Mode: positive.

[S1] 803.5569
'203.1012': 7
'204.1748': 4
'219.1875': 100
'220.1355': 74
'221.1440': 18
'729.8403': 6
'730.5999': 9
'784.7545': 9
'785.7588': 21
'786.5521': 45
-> Ion formula probably C48H73N4O6+. What was isolated is the M+2 isotope of that ion. tR 14.6 min.

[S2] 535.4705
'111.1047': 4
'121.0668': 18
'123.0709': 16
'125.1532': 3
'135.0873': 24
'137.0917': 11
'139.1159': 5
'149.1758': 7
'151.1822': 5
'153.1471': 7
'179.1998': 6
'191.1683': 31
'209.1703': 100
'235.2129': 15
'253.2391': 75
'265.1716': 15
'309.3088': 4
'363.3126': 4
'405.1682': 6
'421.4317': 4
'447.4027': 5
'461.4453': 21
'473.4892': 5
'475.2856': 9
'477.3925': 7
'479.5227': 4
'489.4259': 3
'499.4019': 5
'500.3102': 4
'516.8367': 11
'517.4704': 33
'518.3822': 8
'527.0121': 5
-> Ion formula C34H63O4+; adduct and structure open. This scan alone may not settle the call. tR 13.8 min.

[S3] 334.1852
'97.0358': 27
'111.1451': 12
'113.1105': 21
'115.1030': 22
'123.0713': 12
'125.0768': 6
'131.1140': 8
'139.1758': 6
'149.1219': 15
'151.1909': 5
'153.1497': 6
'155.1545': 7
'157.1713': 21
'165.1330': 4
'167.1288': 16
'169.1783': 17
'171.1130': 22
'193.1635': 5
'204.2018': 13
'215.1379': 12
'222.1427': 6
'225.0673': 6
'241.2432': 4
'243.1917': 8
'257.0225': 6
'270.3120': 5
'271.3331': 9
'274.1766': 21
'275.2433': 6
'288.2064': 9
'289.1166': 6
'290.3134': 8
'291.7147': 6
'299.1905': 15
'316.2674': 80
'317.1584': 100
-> Precursor loses NH3 to 317.1584. Low-mass fragments fit 167.1288 C8H15N4+, 155.1545 C9H19N2+. tR 14.8 min.

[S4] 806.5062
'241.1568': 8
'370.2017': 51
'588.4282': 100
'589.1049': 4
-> Ion C48H69N3NaO6+, likely [M+Na]+ of C48H69N3O6; structure open. Class: Benzene and substituted derivatives. This scan alone may not settle the call. tR 14.6 min.
Fragment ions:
  370.2017 C22H28NO4+
Possible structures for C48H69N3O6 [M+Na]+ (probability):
  Irganox 3114, CC(C)(C)c1cc(Cn2c(=O)n(Cc3cc(C(C)(C)C)c(O)c(C(C)(C)C)c3)c(=O)n(Cc3cc(C(C)(C)C)c(O)c(C(C)(C)C)c3)c2=O)cc(C(C)(C)C)c1O 0.30
  not listed 0.70

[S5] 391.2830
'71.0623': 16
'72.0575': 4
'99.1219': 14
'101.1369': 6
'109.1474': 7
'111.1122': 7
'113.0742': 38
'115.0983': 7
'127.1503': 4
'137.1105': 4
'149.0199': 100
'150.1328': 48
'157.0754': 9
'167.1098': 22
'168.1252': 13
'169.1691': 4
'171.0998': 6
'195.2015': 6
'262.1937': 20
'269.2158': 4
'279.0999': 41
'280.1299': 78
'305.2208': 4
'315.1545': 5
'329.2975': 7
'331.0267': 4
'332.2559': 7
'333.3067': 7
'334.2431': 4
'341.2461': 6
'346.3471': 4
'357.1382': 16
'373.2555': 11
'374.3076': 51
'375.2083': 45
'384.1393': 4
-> Ion formula probably C24H39O4+. Some main peaks are unassigned, so the spectrum may be mixed. tR 13.7 min.

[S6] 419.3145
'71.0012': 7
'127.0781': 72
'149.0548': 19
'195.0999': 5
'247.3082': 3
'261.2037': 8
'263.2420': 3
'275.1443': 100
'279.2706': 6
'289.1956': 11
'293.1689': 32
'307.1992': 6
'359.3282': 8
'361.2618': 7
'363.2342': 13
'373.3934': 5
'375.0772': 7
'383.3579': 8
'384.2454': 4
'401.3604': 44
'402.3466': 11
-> Ion formula C26H43O4+; adduct and structure open. This scan alone may not settle the call. Some main peaks are unassigned, so the spectrum may be mixed. tR 13.9 min.

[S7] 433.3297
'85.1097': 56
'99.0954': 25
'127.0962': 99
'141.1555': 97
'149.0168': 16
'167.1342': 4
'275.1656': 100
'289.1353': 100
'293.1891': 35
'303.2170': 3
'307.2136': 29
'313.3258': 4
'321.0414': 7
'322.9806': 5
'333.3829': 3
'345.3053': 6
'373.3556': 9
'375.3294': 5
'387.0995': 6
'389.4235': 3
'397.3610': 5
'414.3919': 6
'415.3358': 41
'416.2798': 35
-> Ion formula probably C27H45O4+. This scan alone may not settle the call. Some main peaks are unassigned, so the spectrum may be mixed. tR 14.7 min.

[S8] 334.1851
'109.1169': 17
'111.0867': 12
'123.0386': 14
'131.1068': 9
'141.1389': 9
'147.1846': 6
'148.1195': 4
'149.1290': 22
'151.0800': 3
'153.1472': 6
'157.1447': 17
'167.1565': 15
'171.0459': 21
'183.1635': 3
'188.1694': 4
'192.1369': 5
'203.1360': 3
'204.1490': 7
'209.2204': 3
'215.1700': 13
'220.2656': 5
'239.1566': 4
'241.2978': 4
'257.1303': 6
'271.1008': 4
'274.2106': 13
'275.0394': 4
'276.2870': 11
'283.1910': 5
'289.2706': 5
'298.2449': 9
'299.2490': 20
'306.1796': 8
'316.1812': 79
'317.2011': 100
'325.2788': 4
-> Low-mass fragments fit 157.1447 C7H17N4+, 141.1389 C8H17N2+, 131.1068 C7H15O2+. tR 14.4 min.

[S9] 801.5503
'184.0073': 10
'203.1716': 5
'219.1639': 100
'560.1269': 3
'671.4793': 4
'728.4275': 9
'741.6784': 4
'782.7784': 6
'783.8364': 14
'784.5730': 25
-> Ion formula probably C48H73N4O6+. This scan alone may not settle the call. tR 14.7 min.

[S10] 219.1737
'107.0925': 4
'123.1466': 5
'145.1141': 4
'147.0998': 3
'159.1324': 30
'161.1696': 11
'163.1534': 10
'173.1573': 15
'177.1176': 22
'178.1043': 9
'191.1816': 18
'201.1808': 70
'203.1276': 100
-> Ion formula probably C15H23O+. This scan alone may not settle the call. Some main peaks are unassigned, so the spectrum may be mixed. tR 14.5 min.

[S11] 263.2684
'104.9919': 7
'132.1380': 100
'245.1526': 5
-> Ion formula probably C14H35N2O2+. tR 14.4 min.
Fragment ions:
  132.1380 C7H18NO+

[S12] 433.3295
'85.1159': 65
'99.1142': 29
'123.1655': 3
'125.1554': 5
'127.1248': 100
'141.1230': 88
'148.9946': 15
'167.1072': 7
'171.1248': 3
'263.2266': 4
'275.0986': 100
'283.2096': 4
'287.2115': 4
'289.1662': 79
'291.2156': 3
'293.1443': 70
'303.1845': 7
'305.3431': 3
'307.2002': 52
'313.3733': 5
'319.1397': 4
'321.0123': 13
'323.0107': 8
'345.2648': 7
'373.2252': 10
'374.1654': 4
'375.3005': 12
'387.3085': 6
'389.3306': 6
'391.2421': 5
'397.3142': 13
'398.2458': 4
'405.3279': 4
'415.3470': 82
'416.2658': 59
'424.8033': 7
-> Ion formula probably C27H45O4+. This scan alone may not settle the call. Some main peaks are unassigned, so the spectrum may be mixed. tR 14.2 min.

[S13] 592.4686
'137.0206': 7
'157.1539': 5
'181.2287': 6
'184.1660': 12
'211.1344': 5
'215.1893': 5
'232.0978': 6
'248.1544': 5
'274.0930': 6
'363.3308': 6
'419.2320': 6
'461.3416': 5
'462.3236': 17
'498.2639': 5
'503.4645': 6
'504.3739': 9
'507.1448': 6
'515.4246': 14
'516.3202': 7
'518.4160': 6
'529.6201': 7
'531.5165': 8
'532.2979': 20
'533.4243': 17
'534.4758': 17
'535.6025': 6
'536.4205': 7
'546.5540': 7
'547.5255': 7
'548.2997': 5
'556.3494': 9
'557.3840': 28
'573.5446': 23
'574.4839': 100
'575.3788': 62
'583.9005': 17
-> Ion formula C32H67NO6P+; adduct and structure open. This scan alone may not settle the call. tR 14.7 min.

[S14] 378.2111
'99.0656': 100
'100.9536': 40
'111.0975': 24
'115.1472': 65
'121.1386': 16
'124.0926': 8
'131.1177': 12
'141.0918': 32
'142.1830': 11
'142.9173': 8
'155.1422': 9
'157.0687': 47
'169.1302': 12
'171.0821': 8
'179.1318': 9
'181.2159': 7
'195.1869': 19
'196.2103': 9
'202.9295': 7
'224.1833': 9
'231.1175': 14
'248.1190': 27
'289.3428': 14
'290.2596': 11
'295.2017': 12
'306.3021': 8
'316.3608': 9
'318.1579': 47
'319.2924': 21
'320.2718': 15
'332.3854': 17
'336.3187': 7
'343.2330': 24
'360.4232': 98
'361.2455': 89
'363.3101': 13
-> Low-mass fragments fit 131.1177 C6H15N2O+, 99.0656 C3H7N4+. tR 14.5 min.

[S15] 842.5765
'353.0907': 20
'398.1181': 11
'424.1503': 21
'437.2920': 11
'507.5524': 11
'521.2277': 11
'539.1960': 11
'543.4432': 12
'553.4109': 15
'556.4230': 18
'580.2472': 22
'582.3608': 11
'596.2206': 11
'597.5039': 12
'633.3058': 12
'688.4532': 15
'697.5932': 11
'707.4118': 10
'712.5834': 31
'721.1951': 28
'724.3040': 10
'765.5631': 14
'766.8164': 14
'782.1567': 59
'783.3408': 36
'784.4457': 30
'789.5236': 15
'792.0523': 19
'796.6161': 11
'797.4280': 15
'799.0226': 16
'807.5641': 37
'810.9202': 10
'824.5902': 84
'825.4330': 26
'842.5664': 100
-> Ion formula probably C50H76N5O6+. This ion alone may not settle the call. tR 14.5 min.

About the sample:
Mass spectrometer: LTQ Velos ETD
Run type: pooled QC
Method: LC-MS/MS lipidomics positive mode
Study: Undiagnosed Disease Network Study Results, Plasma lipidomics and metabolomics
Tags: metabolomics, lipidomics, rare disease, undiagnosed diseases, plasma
